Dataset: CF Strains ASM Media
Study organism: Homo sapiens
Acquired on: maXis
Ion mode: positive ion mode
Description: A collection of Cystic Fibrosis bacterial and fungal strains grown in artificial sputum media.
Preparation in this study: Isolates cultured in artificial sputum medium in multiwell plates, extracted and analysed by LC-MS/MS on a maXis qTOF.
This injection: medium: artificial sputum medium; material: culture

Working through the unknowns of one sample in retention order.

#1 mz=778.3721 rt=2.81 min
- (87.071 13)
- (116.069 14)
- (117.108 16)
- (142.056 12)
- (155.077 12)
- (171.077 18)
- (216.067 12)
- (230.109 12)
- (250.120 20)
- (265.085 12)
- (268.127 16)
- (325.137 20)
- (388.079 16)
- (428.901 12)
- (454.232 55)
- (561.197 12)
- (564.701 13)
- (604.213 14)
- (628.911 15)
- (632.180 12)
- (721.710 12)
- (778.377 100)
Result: By mass alone: 116.069 C5H10NO2+.

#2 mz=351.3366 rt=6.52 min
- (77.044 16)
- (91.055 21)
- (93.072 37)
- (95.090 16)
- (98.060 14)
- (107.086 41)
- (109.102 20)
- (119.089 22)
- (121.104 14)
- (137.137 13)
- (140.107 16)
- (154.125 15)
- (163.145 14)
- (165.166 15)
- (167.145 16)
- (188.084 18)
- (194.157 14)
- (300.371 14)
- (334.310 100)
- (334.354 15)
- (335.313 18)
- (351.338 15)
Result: A weak lead: FA 18:2 amide of putrescine, C22H42N2O, [M+H]+. Much of the strong signal is not assigned to this ion.

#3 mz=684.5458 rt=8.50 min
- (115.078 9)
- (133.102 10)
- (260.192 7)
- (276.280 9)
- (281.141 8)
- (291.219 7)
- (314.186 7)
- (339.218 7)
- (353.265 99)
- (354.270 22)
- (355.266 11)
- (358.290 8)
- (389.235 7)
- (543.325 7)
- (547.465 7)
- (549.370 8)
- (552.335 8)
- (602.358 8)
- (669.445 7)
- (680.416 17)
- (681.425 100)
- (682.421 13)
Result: By mass alone: 133.102 C10H13+.
